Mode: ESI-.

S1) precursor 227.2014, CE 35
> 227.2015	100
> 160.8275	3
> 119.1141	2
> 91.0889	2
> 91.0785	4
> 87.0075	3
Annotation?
Best ion formula, uncertain: C14H27O2-. The spectrum may be mixed. RT = 25.5 min

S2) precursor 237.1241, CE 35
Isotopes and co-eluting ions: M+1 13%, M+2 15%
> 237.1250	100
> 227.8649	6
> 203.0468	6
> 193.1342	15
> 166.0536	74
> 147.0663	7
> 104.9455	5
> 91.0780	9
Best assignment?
Mass differences fit CO2 to 193.1342. Tentative formulas, best first: C12H17N2O3- 0.76. If right, neutral C12H18N2O3, [M-H]-. Assuming C12H17N2O3-: fragments: 193.1342 C11H17N2O-, 91.0780 C4H11O2-. RT = 25.3 min

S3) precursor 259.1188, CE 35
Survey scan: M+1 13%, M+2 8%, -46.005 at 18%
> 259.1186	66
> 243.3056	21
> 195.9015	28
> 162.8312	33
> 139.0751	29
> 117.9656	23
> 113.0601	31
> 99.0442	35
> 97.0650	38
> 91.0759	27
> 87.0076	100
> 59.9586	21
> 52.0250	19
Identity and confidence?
Mass differences fit C6H10O4 to 113.0601, C6H10O5 to 97.0650. Tentative formulas, best first: C12H19O6- 0.69. Assuming C12H19O6-: fragments: 139.0751 C8H11O2-, 113.0601 C6H9O2-, 99.0442 C5H7O2-, 97.0650 C6H9O-, 91.0759 C4H11O2-, 87.0076 C3H3O3-. RT = 25.8 min

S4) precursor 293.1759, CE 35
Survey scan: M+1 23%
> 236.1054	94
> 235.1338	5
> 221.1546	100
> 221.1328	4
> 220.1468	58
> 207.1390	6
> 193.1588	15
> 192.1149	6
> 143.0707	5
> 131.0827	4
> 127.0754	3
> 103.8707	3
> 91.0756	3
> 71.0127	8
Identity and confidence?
[M-H]- of C17H26O4; a weak lead is CC(C)(C)C1=CC(O)(CCC(=O)O)C=C(C(C)(C)C)C1=O or something close to it. (p = 0.51). RT = 25.4 min.
Possible structures for C17H26O4 [M-H]- (probability): 34% CC(C)(C)C1=CC(O)(CCC(=O)O)C=C(C(C)(C)C)C1=O; 10% 2-(3,5-ditert-butyl-4-hydroxyphenoxy)propanoic acid, CC(Oc1cc(C(C)(C)C)c(O)c(C(C)(C)C)c1)C(=O)O; 56% other
Annotated peaks: 71.0127 = C3H3O2-; 143.0707 = C7H11O3-; 193.1588 = C13H21O-; 207.1390 = C13H19O2-; 221.1328 = C17H17-; 221.1546 = C14H21O2-; 235.1338 = C14H19O3-

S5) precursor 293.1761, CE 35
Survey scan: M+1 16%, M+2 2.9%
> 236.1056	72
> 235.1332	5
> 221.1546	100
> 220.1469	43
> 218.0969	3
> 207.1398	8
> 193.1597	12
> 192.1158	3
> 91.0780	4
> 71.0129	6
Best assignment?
[M-H]- of C17H26O4; a weak lead is CC(C)(C)C1=CC(O)(CCC(=O)O)C=C(C(C)(C)C)C1=O or something close to it. (p = 0.51). RT = 25.8 min.
Possible structures for C17H26O4 [M-H]- (probability): 34% CC(C)(C)C1=CC(O)(CCC(=O)O)C=C(C(C)(C)C)C1=O; 10% 2-(3,5-ditert-butyl-4-hydroxyphenoxy)propanoic acid, CC(Oc1cc(C(C)(C)C)c(O)c(C(C)(C)C)c1)C(=O)O; 56% other
Annotated peaks: 71.0129 = C3H3O2-; 91.0780 = C4H11O2-; 193.1597 = C13H21O-; 207.1398 = C13H19O2-; 221.1546 = C14H21O2-; 235.1332 = C14H19O3-

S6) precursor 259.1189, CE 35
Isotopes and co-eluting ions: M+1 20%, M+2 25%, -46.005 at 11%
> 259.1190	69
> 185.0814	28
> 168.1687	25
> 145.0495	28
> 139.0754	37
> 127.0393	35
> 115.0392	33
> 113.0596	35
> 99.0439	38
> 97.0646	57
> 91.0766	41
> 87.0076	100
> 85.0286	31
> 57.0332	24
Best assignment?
Mass differences fit C6H10O4 to 113.0596, C6H10O5 to 97.0646. Tentative formulas, best first: C12H19O6- 0.86. Assuming C12H19O6-: fragments: 185.0814 C9H13O4-, 145.0495 C6H9O4-, 139.0754 C8H11O2-, 127.0393 C6H7O3-, 115.0392 C5H7O3-, 113.0596 C6H9O2-, 99.0439 C5H7O2-, 97.0646 C6H9O-, 91.0766 C4H11O2-, 87.0076 C3H3O3-, 85.0286 C4H5O2-, 57.0332 C3H5O-. RT = 25.4 min

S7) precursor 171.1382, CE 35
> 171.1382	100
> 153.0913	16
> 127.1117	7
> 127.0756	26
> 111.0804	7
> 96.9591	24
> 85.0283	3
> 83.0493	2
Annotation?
Best ion formula, uncertain: C10H19O2-. (p = 0.73) The spectrum may be mixed. RT = 25.7 min.
Annotated peaks: 83.0493 = C5H7O-; 85.0283 = C4H5O2-; 111.0804 = C7H11O-; 127.0756 = C7H11O2-; 127.1117 = C8H15O-; 171.1382 = C10H19O2- precursor

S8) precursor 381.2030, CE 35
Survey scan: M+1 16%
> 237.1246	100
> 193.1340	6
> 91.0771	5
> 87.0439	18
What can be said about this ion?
Tentative formulas, best first: C19H29N2O6- 0.53. If right, neutral C19H30N2O6, [M-H]-. Assuming C19H29N2O6-: peaks explained: 237.1246 C12H17N2O3-, 193.1340 C11H17N2O-, 91.0771 C4H11O2-, 87.0439 C4H7O2-. RT = 25.5 min

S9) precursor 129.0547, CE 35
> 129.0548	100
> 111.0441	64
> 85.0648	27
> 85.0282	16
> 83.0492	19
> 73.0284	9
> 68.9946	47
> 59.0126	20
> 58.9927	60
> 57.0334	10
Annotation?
Best ion formula, uncertain: C6H9O3-. (p = 0.77) The spectrum may be mixed. RT = 25.4 min.
Annotated peaks: 57.0334 = C3H5O-; 59.0126 = C2H3O2-; 73.0284 = C3H5O2-; 83.0492 = C5H7O-; 85.0282 = C4H5O2-; 85.0648 = C5H9O-; 111.0441 = C6H7O2-; 129.0548 = C6H9O3- precursor

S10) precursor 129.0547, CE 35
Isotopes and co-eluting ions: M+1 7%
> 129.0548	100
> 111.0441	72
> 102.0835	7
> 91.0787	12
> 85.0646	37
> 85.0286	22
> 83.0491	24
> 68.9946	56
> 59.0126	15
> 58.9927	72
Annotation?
Best ion formula, uncertain: C6H9O3-. (p = 0.77). RT = 25.8 min.
Annotated peaks: 59.0126 = C2H3O2-; 83.0491 = C5H7O-; 85.0286 = C4H5O2-; 85.0646 = C5H9O-; 111.0441 = C6H7O2-; 129.0548 = C6H9O3- precursor

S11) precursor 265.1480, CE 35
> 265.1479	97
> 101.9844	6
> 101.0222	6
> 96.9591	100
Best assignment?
Best ion formula, uncertain: C12H25O4S-. (p = 0.54). RT = 25.7 min.
Possible structures for C12H26O4S [M-H]- (probability): 30% Dodecyl sulfate, CCCCCCCCCCCCOS(=O)(=O)O; 70% other
Annotated peaks: 96.9591 = HO4S-; 265.1479 = C12H25O4S- precursor

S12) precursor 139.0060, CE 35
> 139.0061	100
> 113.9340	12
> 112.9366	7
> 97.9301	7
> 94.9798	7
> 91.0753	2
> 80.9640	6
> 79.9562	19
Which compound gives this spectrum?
Reads as inorganic or metal-containing ion. (p = 0.80). RT = 25.6 min

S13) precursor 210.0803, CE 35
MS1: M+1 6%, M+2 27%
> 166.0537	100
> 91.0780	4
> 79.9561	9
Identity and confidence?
Tentative formulas, best first: C7H16NO4S- 0.71. If right, neutral C7H17NO4S, [M-H]-. Assuming C7H16NO4S-: fragment formulas: 166.0537 C5H12NO3S-, 91.0780 C4H11O2-. RT = 25.5 min

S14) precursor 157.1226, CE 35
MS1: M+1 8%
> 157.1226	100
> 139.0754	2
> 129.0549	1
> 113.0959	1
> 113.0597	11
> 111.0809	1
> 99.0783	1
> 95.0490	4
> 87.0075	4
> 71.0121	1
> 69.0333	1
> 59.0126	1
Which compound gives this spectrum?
Low-mass fragments fit 59.0126 C2H3O2-. RT = 25.5 min

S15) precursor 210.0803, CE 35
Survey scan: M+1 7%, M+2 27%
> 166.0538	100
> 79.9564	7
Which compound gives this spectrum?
Tentative formulas, best first: C7H16NO4S- 0.76. If right, neutral C7H17NO4S, [M-H]-. RT = 25.8 min

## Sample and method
Source: Mus musculus
Mass spectrometer: Thermo Q Exactive Orbitrap
Study design: Primary NK cells from human blood and mouse spleen were profiled by metabolomics either freshly isolated or after 3 days of IL-2/IL-15 culture. The design compares naive and cytokine-activated NK cells.
Material: primary NK cells from spleen
Treatment: IL-2 and IL-15 stimulation
Title: Primary human and mouse NK cell metabolomics
Accession: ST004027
